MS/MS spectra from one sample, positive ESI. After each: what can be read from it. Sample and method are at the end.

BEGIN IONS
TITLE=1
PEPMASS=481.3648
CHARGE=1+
481.365 100 precursor
329.245 19 C20H34NaO2+
191.104 7 C10H16NaO2+
313.250 3 C20H34NaO+
463.352 3
397.308 2 C25H42NaO2+ (loss of C5H8O)
344.216 2
293.882 1
383.330 1 C25H44NaO+ (loss of C5H6O2)
81.919 1
276.182 1
175.110 1 C10H16NaO+
116.103 1
133.838 1
END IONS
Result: Ion formula probably C30H50NaO3+. Observed at 461 s.

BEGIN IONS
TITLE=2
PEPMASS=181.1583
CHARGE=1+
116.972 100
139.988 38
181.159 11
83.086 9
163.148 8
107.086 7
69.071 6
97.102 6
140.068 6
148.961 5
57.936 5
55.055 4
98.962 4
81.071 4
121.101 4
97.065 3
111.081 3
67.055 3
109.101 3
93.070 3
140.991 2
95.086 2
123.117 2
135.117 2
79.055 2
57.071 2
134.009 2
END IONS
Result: Composition C12H21O+; not identified further. Some main peaks are unassigned, so the spectrum may be mixed. Observed at 477 s.

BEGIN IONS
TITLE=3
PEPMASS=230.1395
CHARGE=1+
230.140 100 precursor
148.087 15 C8H10N3+ (loss of C4H6N2)
124.087 9 C6H10N3+
189.113 6 C10H13N4+ (loss of C2H3N)
173.133 4
147.117 3
107.061 3 C6H7N2+
153.887 3
116.894 3
END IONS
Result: Composition C12H16N5+; not identified further. A better scan would help confirm this. Observed at 469 s.

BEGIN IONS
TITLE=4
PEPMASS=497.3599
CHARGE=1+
497.363 100 precursor
479.350 37 C30H48NaO3+ (loss of H2O)
155.010 21
98.985 15
480.357 10 C30H49NaO3+•
345.240 9 C20H34NaO3+
386.923 6
165.949 5
END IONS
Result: C30H50NaO4+; most likely C30H50O4 as [M+Na]+. No structure assigned. A better scan would help confirm this. Observed at 454 s.
Ranked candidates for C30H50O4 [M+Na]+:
Isoiridogermanal, CC(C)=CCCC(C)=CCC(O)C(C)=CCCC1(C)C(CCCO)C(=C(C)C=O)CCC1(C)O, p=0.07
CC(C)=CCCC(C)=CC(O)CC(C)=CCCC1(C)C(CCCO)C(=C(C)C=O)CCC1(C)O, p=0.04
not listed, p=0.89

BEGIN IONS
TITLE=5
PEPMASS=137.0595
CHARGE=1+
137.060 100 precursor
81.070 60 C6H9+ (loss of C2O2)
109.065 34 C7H9O+ (loss of CO)
95.086 20
79.055 13 C6H7+ (loss of C2H2O2)
55.935 9
67.055 7 C5H7+ (loss of C3H2O2)
128.951 7
69.034 6 C4H5O+ (loss of C4H4O)
116.076 4
91.055 3 C7H7+ (loss of CH2O2)
109.101 3
72.938 2
130.977 2
88.969 2
96.045 2
82.074 2
70.943 2
96.089 2
57.070 2
112.967 2
55.946 2
128.115 2
END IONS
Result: Composition C8H9O2+; not identified further. A better scan would help confirm this. Observed at 491 s.

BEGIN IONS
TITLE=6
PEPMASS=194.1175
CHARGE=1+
194.117 100 precursor
135.044 63 C8H7O2+ (loss of C3H9N)
58.066 17 C3H8N+
107.049 3 C7H7O+ (loss of C4H9NO)
129.979 3
136.047 2
109.075 2
133.053 2
END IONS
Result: [M]+ of C11H16NO2; best candidate, uncertain: (4-carboxyphenyl)methyl-trimethylazanium, C[N+](C)(C)Cc1ccc(C(=O)O)cc1. Observed at 482 s.
Ranked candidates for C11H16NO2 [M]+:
(4-carboxyphenyl)methyl-trimethylazanium, C[N+](C)(C)Cc1ccc(C(=O)O)cc1, p=0.58
(3-carboxyphenyl)methyl-trimethylazanium, C[N+](C)(C)Cc1cccc(C(=O)O)c1, p=0.06
not listed, p=0.36

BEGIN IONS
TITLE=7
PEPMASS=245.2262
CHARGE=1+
245.226 100 precursor
165.091 55
133.101 40 C10H13+
161.133 32 C12H17+ (loss of C6H12)
147.117 29 C11H15+ (loss of C7H14)
81.070 24 C6H9+
91.055 22 C7H7+
95.086 21 C7H11+
175.148 19 C13H19+ (loss of C5H10)
121.102 18 C9H13+
105.070 17 C8H9+
109.101 16 C8H13+
119.086 15 C9H11+
149.133 13 C11H17+ (loss of C7H12)
107.086 12 C8H11+
67.055 12 C5H7+
57.071 11 C4H9+
79.055 11 C6H7+
93.070 11 C7H9+
135.116 10 C10H15+
163.148 10 C12H19+ (loss of C6H10)
189.163 9 C14H21+ (loss of C4H8)
123.117 9 C9H15+
69.070 9 C5H9+
155.057 6
114.047 5
END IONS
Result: Composition C18H29+; not identified further. Observed at 459 s.
Ranked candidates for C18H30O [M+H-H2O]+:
octadeca-7,9,12,15-tetraen-6-ol, CCC=CCC=CCC=CC=CC(O)CCCCC, p=0.44
octadeca-3,6,10,12-tetraen-9-ol, CCC=CCC=CCC(O)C=CC=CCCCCC, p=0.06
octadeca-4,6,9,12-tetraen-3-ol, CCCCCC=CCC=CCC=CC=CC(O)CC, p=0.04
not listed, p=0.46

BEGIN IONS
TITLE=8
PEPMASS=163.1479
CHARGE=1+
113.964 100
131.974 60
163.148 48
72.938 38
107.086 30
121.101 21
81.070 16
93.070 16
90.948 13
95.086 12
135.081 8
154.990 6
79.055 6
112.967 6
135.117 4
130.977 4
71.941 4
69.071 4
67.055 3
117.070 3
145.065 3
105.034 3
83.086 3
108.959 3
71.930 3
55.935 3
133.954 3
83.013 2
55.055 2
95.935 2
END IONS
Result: Composition C12H19+; not identified further. A better scan would help confirm this. Some main peaks are unassigned, so the spectrum may be mixed. Observed at 475 s.

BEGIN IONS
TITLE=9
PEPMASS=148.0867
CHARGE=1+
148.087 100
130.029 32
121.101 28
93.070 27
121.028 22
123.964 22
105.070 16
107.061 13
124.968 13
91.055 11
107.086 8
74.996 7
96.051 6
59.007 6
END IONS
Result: Ion formula probably C8H10N3+. Observed at 491 s.

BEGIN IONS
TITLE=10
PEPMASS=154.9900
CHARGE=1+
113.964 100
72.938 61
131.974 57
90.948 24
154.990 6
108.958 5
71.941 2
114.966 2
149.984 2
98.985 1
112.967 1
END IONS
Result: Likely inorganic or metal-containing ion. Observed at 468 s.

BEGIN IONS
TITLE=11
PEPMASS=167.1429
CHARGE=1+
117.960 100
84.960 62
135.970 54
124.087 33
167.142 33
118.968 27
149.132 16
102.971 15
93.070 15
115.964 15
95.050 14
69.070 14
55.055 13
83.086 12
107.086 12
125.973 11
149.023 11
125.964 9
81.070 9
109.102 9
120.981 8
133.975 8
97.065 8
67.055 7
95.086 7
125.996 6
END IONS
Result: Ion formula probably C11H19O+. Some main peaks are unassigned, so the spectrum may be mixed. Observed at 478 s.

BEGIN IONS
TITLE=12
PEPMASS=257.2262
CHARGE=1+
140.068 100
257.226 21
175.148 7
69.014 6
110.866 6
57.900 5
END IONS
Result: Composition C19H29+; not identified further. A better scan would help confirm this. Some main peaks are unassigned, so the spectrum may be mixed. Observed at 472 s.

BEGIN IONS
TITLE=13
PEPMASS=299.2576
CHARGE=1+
57.071 100 C4H9+
71.086 100 C5H11+
141.127 92 C9H17O+
81.070 81 C6H9+
97.102 69 C7H13+
83.086 67 C6H11+
69.071 55 C5H9+
123.117 51 C9H15+
109.101 48 C8H13+
95.086 46 C7H11+
67.055 40 C5H7+
111.117 37 C8H15+
107.086 37 C8H11+
245.226 37 C18H29+ (loss of 3 H2O)
299.258 29 precursor
263.236 25 C18H31O+ (loss of 2 H2O)
121.101 23 C9H13+
133.101 22 C10H13+
147.117 22 C11H15+
161.132 21 C12H17+
55.055 18 C4H7+
79.055 16 C6H7+
253.253 15 C17H33O+ (loss of CH2O2)
125.132 12 C9H17+
119.086 12 C9H11+
135.117 11 C10H15+
149.133 9 C11H17+
175.148 9
163.148 9 C12H19+
85.102 8 C6H13+
93.070 8 C7H9+
105.070 8 C8H9+
137.096 8 C9H13O+
165.127 7
85.066 7 C5H9O+
129.092 7
END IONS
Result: C18H35O3+; most likely C18H34O3 as [M+H]+. No structure assigned. Class: Fatty Acyls. Observed at 487 s.
Ranked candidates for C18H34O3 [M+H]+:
9-Oxooctadecanoic acid, CCCCCCCCCC(=O)CCCCCCCC(=O)O, p=0.30
10-Oxooctadecanoic acid, CCCCCCCCC(=O)CCCCCCCCC(=O)O, p=0.05
FA 18:1+1O, CCCCCCCCC1OC1CCCCCCCC(=O)O, p=0.04
not listed, p=0.61

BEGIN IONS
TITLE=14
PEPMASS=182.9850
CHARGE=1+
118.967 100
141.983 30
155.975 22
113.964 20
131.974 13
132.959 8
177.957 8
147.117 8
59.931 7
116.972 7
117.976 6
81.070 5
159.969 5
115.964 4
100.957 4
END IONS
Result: Likely inorganic or metal-containing ion. Observed at 472 s.

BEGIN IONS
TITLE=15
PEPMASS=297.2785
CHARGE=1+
69.071 100 C5H9+
97.102 97 C7H13+
135.117 97 C10H15+
247.242 96 C18H31+ (loss of CH6O2)
83.086 92 C6H11+
95.086 88 C7H11+
81.070 86 C6H9+
121.101 72 C9H13+
57.071 72 C4H9+
265.252 71 C18H33O+ (loss of CH4O)
149.132 62 C11H17+
109.102 56 C8H13+
71.086 54 C5H11+
93.070 52 C7H9+
107.086 51 C8H11+
111.117 46 C8H15+
163.148 39 C12H19+
67.055 36 C5H7+
97.065 35 C6H9O+
85.102 33 C6H13+
55.055 30 C4H7+
111.081 29 C7H11O+
123.117 27 C9H15+
125.096 25 C8H13O+
191.180 22
139.112 21 C9H15O+
177.164 17
79.055 16 C6H7+
167.143 14 C11H19O+
125.133 13 C9H17+
165.163 12 C12H21+
137.133 11 C10H17+
153.127 10 C10H17O+
115.076 9 C6H11O2+
73.065 9 C4H9O+
85.065 8 C5H9O+
END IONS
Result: A weak lead: FA 18:1 methyl ester, C19H36O2, [M+H]+. Observed at 473 s.

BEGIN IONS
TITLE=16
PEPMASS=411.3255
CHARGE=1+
191.107 100 C12H15O2+
151.075 44 C9H11O2+
177.091 44 C11H13O2+
205.122 42 C13H17O2+
81.071 33 C6H9+
175.112 30 C12H15O+
411.323 27 precursor
109.102 25 C8H13+
95.086 24 C7H11+
189.128 17 C13H17O+
69.071 12 C5H9+
161.096 12 C11H13O+
83.086 10 C6H11+
111.117 10 C8H15+
192.109 10
121.101 10 C9H13+
71.086 10 C5H11+
123.117 8 C9H15+
393.353 8
137.133 8 C10H17+
364.097 7
135.117 6 C10H15+
107.086 6 C8H11+
67.004 5
END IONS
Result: [M+H]+ of C28H42O2; best candidate, uncertain: beta-Tocotrienol, CC(C)=CCCC(C)=CCCC(C)=CCCC1(C)CCc2c(C)c(O)cc(C)c2O1. Observed at 491 s.
Ranked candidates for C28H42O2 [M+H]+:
beta-Tocotrienol, CC(C)=CCCC(C)=CCCC(C)=CCCC1(C)CCc2c(C)c(O)cc(C)c2O1, p=0.54
gamma-Tocotrienol, CC(C)=CCCC(C)=CCCC(C)=CCCC1(C)CCc2cc(O)c(C)c(C)c2O1, p=0.16
CC(C)=CCCC(C)=CCCC(C)=CCCC1(C)CCc2c(cc(C)c(O)c2C)O1, p=0.06
CC(C)=CCCC(C)=CCCC(C)=CCCC1(C)COc2c(cc(O)c(C)c2C)C1, p=0.03
not listed, p=0.21

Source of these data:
Species: Rattus norvegicus
Instrument: Q Exactive
Preparation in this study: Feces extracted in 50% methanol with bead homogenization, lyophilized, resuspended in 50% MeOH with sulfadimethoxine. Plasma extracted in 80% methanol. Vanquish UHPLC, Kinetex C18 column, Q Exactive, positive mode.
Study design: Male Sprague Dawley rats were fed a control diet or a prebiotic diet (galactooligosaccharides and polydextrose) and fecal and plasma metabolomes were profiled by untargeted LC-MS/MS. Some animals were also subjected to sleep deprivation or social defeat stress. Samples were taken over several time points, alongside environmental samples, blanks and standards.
Run details: strain: Sprague Dawley; time: time point 3; extract: methanol-water methanol-water (1:1); sleep: ad libitum; treatment: prebiotic diet (GOS and polydextrose); material: feces; latitude and longitude as deposited: 42.06 N, 87.67 W; method: C18 reverse phase, positive mode, Q Exactive
Study: ONR Primary - Stool and Plasma
